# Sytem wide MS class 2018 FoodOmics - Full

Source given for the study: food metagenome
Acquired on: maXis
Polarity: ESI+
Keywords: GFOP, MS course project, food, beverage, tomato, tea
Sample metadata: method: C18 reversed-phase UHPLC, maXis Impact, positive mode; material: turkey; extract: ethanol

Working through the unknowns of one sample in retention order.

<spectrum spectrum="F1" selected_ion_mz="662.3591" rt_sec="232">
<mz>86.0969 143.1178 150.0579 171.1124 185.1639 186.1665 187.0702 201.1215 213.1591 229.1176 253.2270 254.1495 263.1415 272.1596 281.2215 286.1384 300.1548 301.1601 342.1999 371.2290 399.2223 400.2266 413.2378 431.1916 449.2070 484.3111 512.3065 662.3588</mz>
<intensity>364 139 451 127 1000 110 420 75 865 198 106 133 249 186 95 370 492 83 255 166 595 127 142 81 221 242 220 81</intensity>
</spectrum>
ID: Low-mass fragments fit 86.0969 C5H12N+. Formula: undetermined. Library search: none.

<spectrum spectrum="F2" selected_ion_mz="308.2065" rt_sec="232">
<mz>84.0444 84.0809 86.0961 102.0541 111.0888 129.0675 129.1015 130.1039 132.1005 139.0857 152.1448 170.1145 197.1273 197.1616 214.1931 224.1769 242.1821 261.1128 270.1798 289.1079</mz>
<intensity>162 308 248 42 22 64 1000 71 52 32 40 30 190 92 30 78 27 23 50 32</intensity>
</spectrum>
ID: Low-mass fragments fit 86.0961 C5H12N+, 84.0809 C5H10N+, 84.0444 C4H6NO+. Formula: undetermined. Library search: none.

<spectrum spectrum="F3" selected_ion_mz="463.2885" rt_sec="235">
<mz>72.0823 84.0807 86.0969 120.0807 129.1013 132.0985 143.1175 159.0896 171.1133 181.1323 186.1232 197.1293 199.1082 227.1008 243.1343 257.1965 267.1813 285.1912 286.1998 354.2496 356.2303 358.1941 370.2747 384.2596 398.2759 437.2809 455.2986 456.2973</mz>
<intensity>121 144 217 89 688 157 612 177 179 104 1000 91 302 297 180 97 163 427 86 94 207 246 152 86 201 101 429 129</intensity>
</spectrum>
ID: Low-mass fragments fit 120.0807 C8H10N+, 86.0969 C5H12N+, 84.0807 C5H10N+. Formula: undetermined. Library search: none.

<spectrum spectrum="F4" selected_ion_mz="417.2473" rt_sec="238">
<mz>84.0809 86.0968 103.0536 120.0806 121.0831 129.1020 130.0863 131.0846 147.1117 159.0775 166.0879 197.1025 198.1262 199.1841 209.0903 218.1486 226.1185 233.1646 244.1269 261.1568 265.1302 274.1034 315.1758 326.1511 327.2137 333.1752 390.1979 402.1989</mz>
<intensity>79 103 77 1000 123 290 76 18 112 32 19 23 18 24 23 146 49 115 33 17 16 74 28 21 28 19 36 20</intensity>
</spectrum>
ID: Low-mass fragments fit 120.0806 C8H10N+, 103.0536 C8H7+, 86.0968 C5H12N+, 84.0809 C5H10N+. Formula: undetermined. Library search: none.

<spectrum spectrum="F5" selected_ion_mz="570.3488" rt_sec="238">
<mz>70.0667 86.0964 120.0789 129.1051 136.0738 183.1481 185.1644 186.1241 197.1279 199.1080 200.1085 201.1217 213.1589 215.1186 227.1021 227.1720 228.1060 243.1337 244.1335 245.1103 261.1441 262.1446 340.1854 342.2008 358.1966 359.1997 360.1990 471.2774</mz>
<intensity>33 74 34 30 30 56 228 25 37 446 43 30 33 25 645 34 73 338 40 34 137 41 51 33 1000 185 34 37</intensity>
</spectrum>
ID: Tentatively CC(C)CC(NC(=O)C(CC(C)C)NC(=O)C1CCCN1C(=O)C(N)C(C)C)C(=O)NC(CCC(=O)O)C(=O)O or a related isomer (C27H47N5O8, [M+H]+). Estimated probability 0.52.
Peak assignments: 358.1966 C16H28N3O6+ | 340.1854 C16H26N3O5+ | 261.1441 C11H21N2O5+ | 244.1335 C15H18NO2+ | 243.1337 C11H19N2O4+ | 227.1021 C10H15N2O4+ | 199.1080 C9H15N2O3+ | 185.1644 C10H21N2O+ | 86.0964 C5H12N+

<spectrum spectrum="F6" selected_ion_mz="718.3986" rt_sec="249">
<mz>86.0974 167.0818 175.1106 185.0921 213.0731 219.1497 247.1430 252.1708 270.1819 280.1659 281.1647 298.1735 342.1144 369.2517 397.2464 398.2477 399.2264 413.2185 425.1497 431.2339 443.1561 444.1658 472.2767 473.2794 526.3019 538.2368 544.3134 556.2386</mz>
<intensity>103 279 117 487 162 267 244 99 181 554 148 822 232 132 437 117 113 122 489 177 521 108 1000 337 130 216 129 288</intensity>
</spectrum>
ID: Best ion formula, uncertain: C43H52N5O5+. Estimated probability 0.60.
Peak assignments: 556.2386 C36H32N2O4+• | 538.2368 C32H32N3O5+ (C11H20N2 lost) | 526.3019 C28H40N5O5+ (C15H12 lost) | 472.2767 C33H34N3+ | 444.1658 C24H22N5O4+ | 431.2339 C27H31N2O3+ | 425.1497 C26H21N2O4+ | 413.2185 C22H29N4O4+ | 397.2464 C19H33N4O5+ | 342.1144 C22H16NO3+ | 298.1735 C23H22+• | 281.1647 C18H21N2O+ | 280.1659 C14H22N3O3+ | 270.1819 C13H24N3O3+ | 252.1708 C13H22N3O2+ | 219.1497 C13H19N2O+ | 185.0921 C8H13N2O3+ | 175.1106 C10H13N3+• | 167.0818 C8H11N2O2+ | 86.0974 C5H12N+

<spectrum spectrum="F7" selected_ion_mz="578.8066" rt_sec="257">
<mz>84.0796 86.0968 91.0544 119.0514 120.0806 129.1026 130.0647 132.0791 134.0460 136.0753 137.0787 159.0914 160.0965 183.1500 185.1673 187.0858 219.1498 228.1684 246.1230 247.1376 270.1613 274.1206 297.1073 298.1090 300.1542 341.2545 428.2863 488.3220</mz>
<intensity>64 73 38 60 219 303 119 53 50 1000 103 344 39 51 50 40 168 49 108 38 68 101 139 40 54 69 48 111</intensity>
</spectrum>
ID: Low-mass fragments fit 159.0914 C10H11N2+, 130.0647 C9H8N+, 129.1026 C6H13N2O+, 120.0806 C8H10N+, 86.0968 C5H12N+. Formula: undetermined. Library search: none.

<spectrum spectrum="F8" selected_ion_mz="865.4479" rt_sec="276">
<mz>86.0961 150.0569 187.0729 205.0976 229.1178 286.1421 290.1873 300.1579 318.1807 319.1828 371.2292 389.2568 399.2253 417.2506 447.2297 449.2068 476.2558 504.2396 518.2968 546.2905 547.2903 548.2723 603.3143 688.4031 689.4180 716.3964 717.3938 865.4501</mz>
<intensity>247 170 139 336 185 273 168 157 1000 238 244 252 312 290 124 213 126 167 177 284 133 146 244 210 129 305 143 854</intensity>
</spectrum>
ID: Losses from the precursor: C6H8O6 to 689.4180. Low-mass fragments fit 86.0961 C5H12N+. Formula: undetermined. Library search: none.
